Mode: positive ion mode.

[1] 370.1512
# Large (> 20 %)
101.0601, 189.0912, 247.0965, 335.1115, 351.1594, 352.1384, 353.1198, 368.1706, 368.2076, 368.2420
Fragments with one fitting formula: 101.0601 C5H9O2+. No confident formula. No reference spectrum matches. Elutes at 4.1 min.

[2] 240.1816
# Large (> 20 %)
59.0499 [C3H7O+], 103.0758 [C5H11O2+ (*CCOCCOC)], 223.1541 [C10H23O5+ (NH3 lost)]
# Small (≤ 20 %)
89.0603, 104.0791, 147.1017 [C7H15O3+ (*CCOCCOCCOC)], 181.0861, 238.1442, 238.1804, 240.1810 [C10H26NO5+ (precursor)]
[M+NH4]+ of C10H22O5, probably Tetraglyme, COCCOCCOCCOCCOC. Elutes at 4.1 min.
Candidates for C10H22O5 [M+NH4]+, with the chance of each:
Tetraglyme, COCCOCCOCCOCCOC, p=0.76
not listed, p=0.24

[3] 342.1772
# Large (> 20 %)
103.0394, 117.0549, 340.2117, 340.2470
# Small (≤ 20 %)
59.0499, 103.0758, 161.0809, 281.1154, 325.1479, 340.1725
Tentative formulas, best first: C13H28NO9+ (score 0.66, explains 45%). If right, neutral C13H24O9, [M+NH4]+. Under C13H28NO9+: main product ions: 161.0809 C7H13O4+, 117.0549 C5H9O3+, 103.0758 C5H11O2+, 103.0394 C4H7O3+, 59.0499 C3H7O+. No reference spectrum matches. Elutes at 4.1 min.

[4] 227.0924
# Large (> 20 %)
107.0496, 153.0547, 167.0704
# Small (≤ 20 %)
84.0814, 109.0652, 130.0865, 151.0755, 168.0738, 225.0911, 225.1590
Mass differences fit C2H4O2 to 167.0704. Fragments with one fitting formula: 109.0652 C7H9O+, 107.0496 C7H7O+, 84.0814 C5H10N+. No confident formula. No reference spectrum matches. Elutes at 4.1 min.

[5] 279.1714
# Large (> 20 %)
247.1442 [C14H19N2O2+ (CH4O lost)], 279.1702 [C15H23N2O3+ (precursor)]
# Small (≤ 20 %)
117.0549 [C5H9O3+], 149.0235 [C8H5O3+], 219.1492 [C13H19N2O+ (C2H4O2 lost)], 248.0918, 248.1283 [C14H18NO3+ (CH5N lost)], 261.1237, 262.1435 [C15H20NO3+ (NH3 lost)], 277.1549
Tentative composition C15H23N2O3+. Elutes at 4.1 min.

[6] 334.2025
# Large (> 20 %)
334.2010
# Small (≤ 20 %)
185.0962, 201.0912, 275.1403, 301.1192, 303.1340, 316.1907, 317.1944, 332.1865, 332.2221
Ion formula C19H28NO4+; adduct and structure open. Elutes at 4.1 min.

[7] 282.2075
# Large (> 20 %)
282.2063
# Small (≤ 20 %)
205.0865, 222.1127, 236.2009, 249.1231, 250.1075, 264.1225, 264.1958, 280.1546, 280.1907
Ion C16H28NO3+, likely [M+H]+ of C16H27NO3; structure open. Elutes at 4.0 min.

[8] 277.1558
# Large (> 20 %)
86.0970 [C5H12N+], 146.1176 [C7H16NO2+], 245.1285 [C14H17N2O2+ (CH4O lost)], 277.1546 [C15H21N2O3+ (precursor)]
# Small (≤ 20 %)
84.0450 [C4H6NO+], 149.0235 [C8H5O3+], 197.1286 [C10H17N2O2+ (C5H4O lost)], 246.1319, 275.1393, 275.1759
Tentative composition C15H21N2O3+. Possibly formed in the source. Elutes at 4.0 min.

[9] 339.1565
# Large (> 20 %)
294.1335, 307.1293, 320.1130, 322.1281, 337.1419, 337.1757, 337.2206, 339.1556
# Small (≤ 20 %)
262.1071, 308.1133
Ion formula C19H24NaO4+; adduct and structure open. Another ion of the same compound would help confirm this. Elutes at 4.1 min.

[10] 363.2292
# Large (> 20 %)
363.2279 [C20H31N2O4+ (precursor)]
# Small (≤ 20 %)
105.0704 [C8H9+], 118.0501 [C4H8NO3+], 119.0859 [C9H11+], 246.1120 [C14H16NO3+], 303.1369, 319.2020 [C18H27N2O3+ (C2H4O lost)], 333.1449, 345.1432, 346.1259
Tentative composition C20H31N2O4+. Another ion of the same compound would help confirm this. Elutes at 4.2 min.

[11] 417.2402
# Large (> 20 %)
417.2383 [C23H33N2O5+ (precursor)]
# Small (≤ 20 %)
70.0659 [C4H8N+], 86.0970 [C5H12N+], 89.0603, 130.0864 [C6H12NO2+], 246.1483 [C15H20NO2+], 335.1124, 353.1241, 363.1068, 381.1181
Tentative composition C23H33N2O5+. Elutes at 4.1 min.
Candidates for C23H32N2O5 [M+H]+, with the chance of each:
ramipril, CCOC(=O)C(CCc1ccccc1)NC(C)C(=O)N1C(C(=O)O)CC2CCCC21, p=0.24
not listed, p=0.76

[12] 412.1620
# Large (> 20 %)
331.1181 [C18H19O6+ (CH7NO3 lost)], 377.1219 [C19H21O8+ (H2O + NH3 lost)], 379.1485, 393.1643, 394.1505 [C19H24NO8+ (H2O lost)], 395.1360 [C19H23O9+ (NH3 lost)], 410.1826, 410.2180, 410.2537, 412.1597 [C19H26NO9+ (precursor)]
Tentative composition C19H26NO9+. A better scan would help confirm this. Elutes at 4.2 min.

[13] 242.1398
# Large (> 20 %)
95.0860 [C7H11+], 122.0967 [C8H12N+], 123.0807 [C8H11O+], 130.0864 [C6H12NO2+], 151.0754 [C9H11O2+ (C3H9NO2 lost)], 181.0862 [C10H13O3+ (C2H7NO lost)], 182.1177 [C10H16NO2+ (C2H4O2 lost)], 210.0762, 242.1387 [C12H20NO4+ (precursor)]
# Small (≤ 20 %)
167.0703 [C9H11O3+ (C3H9NO lost)]
Tentative composition C12H20NO4+. Elutes at 4.0 min.

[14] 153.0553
# Large (> 20 %)
97.0653 [C6H9O+ (C2O2 lost)], 113.9640, 124.0760, 125.0600 [C7H9O2+ (CO lost)], 153.0547 [C8H9O3+ (precursor)]
# Small (≤ 20 %)
93.0704, 95.0497 [C6H7O+ (C2H2O2 lost)], 107.0860, 111.0444 [C6H7O2+ (C2H2O lost)], 135.0806
Ion C8H9O3+, likely [M+H]+ of C8H8O3; structure open. Elutes at 4.0 min.
Candidates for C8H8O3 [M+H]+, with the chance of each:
Tetrahydrophthalic anhydride, O=C1OC(=O)C2CC=CCC12, p=0.09
4-hydroxyphenylacetic acid, O=C(O)Cc1ccc(O)cc1, p=0.08
not listed, p=0.83

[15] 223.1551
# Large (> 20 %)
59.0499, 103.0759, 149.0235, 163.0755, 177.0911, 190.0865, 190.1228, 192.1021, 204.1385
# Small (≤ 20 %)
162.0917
Fragments with one fitting formula: 103.0759 C5H11O2+, 59.0499 C3H7O+. No confident formula. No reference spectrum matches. Elutes at 4.1 min.

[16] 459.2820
# Large (> 20 %)
89.0603 [C4H9O2+ (*CCOCCO)], 133.0860 [C6H13O3+ (*CCOCCOCCO)]
# Small (≤ 20 %)
86.0970, 87.0446 [C4H7O2+], 90.0636, 177.1122 [C8H17O4+ (*CCOCCOCCOCCO)], 377.1230, 405.1185, 423.1288, 425.1436
[M+H]+ of C20H42O11, probably decaethylene glycol, OCCOCCOCCOCCOCCOCCOCCOCCOCCOCCO. Class: Organooxygen compounds. Elutes at 4.2 min.
Candidates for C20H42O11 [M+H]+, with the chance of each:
decaethylene glycol, OCCOCCOCCOCCOCCOCCOCCOCCOCCOCCO, p=0.87
not listed, p=0.13

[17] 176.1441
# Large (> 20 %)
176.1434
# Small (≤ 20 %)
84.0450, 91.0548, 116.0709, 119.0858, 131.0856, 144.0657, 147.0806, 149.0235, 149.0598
Tentative composition C12H18N+. Possibly formed in the source. Elutes at 4.0 min.

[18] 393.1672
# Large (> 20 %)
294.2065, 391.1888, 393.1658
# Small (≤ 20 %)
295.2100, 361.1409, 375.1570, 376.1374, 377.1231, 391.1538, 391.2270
Mass differences fit H2O to 375.1570, CH4O to 361.1409. No confident formula. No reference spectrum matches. Elutes at 4.0 min.

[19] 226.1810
# Large (> 20 %)
226.1801 [C13H24NO2+ (precursor)]
# Small (≤ 20 %)
84.0813 [C5H10N+], 123.0807 [C8H11O+], 149.0597, 165.0547, 166.0863, 167.0703, 197.0963, 199.0754, 199.1118
Ion C13H24NO2+, likely [M+H]+ of C13H23NO2; structure open. Elutes at 4.0 min.

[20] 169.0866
# Large (> 20 %)
109.0652 [C7H9O+ (C2H4O2 lost)], 111.0444 [C6H7O2+ (C3H6O lost)], 112.0760, 123.0807 [C8H11O+ (CH2O2 lost)], 127.0756 [C7H11O2+ (C2H2O lost)], 151.0755 [C9H11O2+ (H2O lost)], 169.0860 [C9H13O3+ (precursor)]
# Small (≤ 20 %)
69.0342 [C4H5O+], 85.0654 [C5H9O+ (C4H4O2 lost)], 99.0809 [C6H11O+ (C3H2O2 lost)]
Ion C9H13O3+, likely [M+H]+ of C9H12O3; structure open. Elutes at 4.0 min.
Candidates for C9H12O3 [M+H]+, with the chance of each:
2-methyl-2-(2-oxopropyl)cyclopentane-1,3-dione, CC(=O)CC1(C)C(=O)CCC1=O, p=0.04
2-(3-oxobutyl)cyclopentane-1,3-dione, CC(=O)CCC1C(=O)CCC1=O, p=0.04
2-acetyl-5-methylcyclohexane-1,3-dione, CC(=O)C1C(=O)CC(C)CC1=O, p=0.03
not listed, p=0.89

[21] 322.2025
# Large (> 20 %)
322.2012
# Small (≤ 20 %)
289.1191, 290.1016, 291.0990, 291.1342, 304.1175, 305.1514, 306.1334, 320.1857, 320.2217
Ion C18H28NO4+, likely [M+NH4]+ of C18H24O4; structure open. Elutes at 4.1 min.

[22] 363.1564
# Large (> 20 %)
287.1392 [C16H19N2O3+ (C2H4O3 lost)], 331.1292 [C17H19N2O5+ (CH4O lost)], 363.1550 [C18H23N2O6+ (precursor)]
# Small (≤ 20 %)
288.1428, 303.1357 [C16H19N2O4+ (C2H4O2 lost)], 345.1472 [C18H21N2O5+ (H2O lost)], 346.1257, 347.1612, 361.1433, 361.1790
Tentative composition C18H23N2O6+. Elutes at 4.1 min.

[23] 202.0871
# Large (> 20 %)
160.0758 [C10H10NO+ (C2H2O lost)], 202.0863 [C12H12NO2+ (precursor)]
# Small (≤ 20 %)
95.0497 [C6H7O+], 123.0807, 127.0756, 155.0703, 161.0791, 169.0860, 170.0602 [C11H8NO+ (CH4O lost)], 187.0966
Tentative composition C12H12NO2+. Elutes at 4.2 min.

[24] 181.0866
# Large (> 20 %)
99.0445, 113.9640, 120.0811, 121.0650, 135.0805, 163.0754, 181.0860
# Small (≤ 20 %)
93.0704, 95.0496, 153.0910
Mass differences fit H2O to 163.0754, CO to 153.0910, CH2O2 to 135.0805, C2H4O2 to 121.0650. Fragments with one fitting formula: 120.0811 C8H10N+, 99.0445 C5H7O2+, 95.0496 C6H7O+, 93.0704 C7H9+. Often a marker: 120.0811 (phenylalanine immonium); isomers are possible. No confident formula. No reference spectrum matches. Elutes at 4.1 min.

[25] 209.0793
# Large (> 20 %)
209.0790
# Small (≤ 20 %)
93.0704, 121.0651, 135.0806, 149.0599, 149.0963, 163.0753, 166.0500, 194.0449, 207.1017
Ion formula C9H14NaO4+; adduct and structure open. Another ion of the same compound would help confirm this. Elutes at 4.1 min.

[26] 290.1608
# Large (> 20 %)
86.0970 [C5H12N+], 144.0657 [C6H10NO3+], 169.0860 [C9H13O3+], 176.0919 [C7H14NO4+]
# Small (≤ 20 %)
116.0709 [C5H10NO2+], 127.0756 [C7H11O2+], 227.1279 [C12H19O4+ (CH5NO2 lost)], 245.1289, 274.1075, 290.1594 [C13H24NO6+ (precursor)]
Tentative composition C13H24NO6+. Elutes at 4.1 min.

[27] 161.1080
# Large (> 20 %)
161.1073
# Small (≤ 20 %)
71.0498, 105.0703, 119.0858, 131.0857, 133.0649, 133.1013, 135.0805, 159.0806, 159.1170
Ion C10H13N2+, likely [M+H]+ of C10H12N2; structure open. Elutes at 4.1 min.

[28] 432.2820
# Large (> 20 %)
89.0603 [C4H9O2+ (*CCOCCO)], 133.0861 [C6H13O3+ (*CCOCCOCCO)], 177.1122 [C8H17O4+ (*CCOCCOCCOCCO)], 415.2540 [C18H39O10+ (NH3 lost)]
# Small (≤ 20 %)
87.0446 [C4H7O2+], 90.0637, 134.0897, 221.1390 [C10H21O5+ (*CCOCCOCCOCCOCCO)], 371.2271, 416.2574
[M+NH4]+ of C18H38O10, probably Nonaethylene glycol, OCCOCCOCCOCCOCCOCCOCCOCCOCCO. Class: Organooxygen compounds. Elutes at 4.0 min.
Candidates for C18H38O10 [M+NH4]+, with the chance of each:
Nonaethylene glycol, OCCOCCOCCOCCOCCOCCOCCOCCOCCO, p=0.87
not listed, p=0.13

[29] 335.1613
# Large (> 20 %)
303.1339 [C16H19N2O4+ (CH4O lost)], 335.1602 [C17H23N2O5+ (precursor)]
# Small (≤ 20 %)
229.0974 [C13H13N2O2+], 230.1055, 271.1089, 304.1371, 305.1137, 318.1322, 333.1504
Tentative composition C17H23N2O5+. Elutes at 4.0 min.

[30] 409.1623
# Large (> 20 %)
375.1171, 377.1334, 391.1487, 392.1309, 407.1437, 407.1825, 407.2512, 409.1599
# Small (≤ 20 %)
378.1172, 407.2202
No confident formula. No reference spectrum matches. Elutes at 4.0 min.

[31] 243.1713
# Large (> 20 %)
70.0659 [C4H8N+], 86.0970 [C5H12N+], 122.0967 [C8H12N+], 130.0865 [C6H12NO2+], 182.1178 [C10H16NO2+ (C2H7NO lost)], 243.1700 [C12H23N2O3+ (precursor)]
# Small (≤ 20 %)
95.0861 [C7H11+], 123.0807 [C8H11O+], 182.0814, 215.1071
Tentative composition C12H23N2O3+. Elutes at 4.2 min.

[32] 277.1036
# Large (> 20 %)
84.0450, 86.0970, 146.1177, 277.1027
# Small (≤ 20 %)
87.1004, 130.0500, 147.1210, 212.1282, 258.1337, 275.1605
Fragments with one fitting formula: 130.0500 C5H8NO3+, 86.0970 C5H12N+, 84.0450 C4H6NO+. Often a marker: 86.0970 (leucine or isoleucine immonium), 84.0450 (glutamate or glutamine fragment); isomers are possible. Tentative formulas, best first: C10H17N2O7+ (score 0.47, explains 56%). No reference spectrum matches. Elutes at 4.2 min.

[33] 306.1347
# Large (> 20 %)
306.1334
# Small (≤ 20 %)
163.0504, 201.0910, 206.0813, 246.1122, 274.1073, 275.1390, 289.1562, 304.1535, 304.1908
Mass differences fit CH4O to 274.1073, C2H4O2 to 246.1122. No confident formula. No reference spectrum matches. Elutes at 4.2 min.

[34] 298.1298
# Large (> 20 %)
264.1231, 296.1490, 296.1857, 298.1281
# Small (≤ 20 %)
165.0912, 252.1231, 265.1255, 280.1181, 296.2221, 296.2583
Tentative composition C14H20NO6+. Elutes at 4.1 min.

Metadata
Listed for the study as a whole: Synechococcus, environmental samples
Mass spectrometer: Q Exactive HF-X
Preparation in this study: Solid-phase extracted (PPL) marine DOM samples; LC-MS/MS on Q Exactive HF-X, positive ionisation, MS2 acquisition.
Method: positive mode, MS2, Q Exactive HF-X
Title: DOM Interlab-LCMS 2021 - lab 18
Tags: DOM, Interlab LCMS
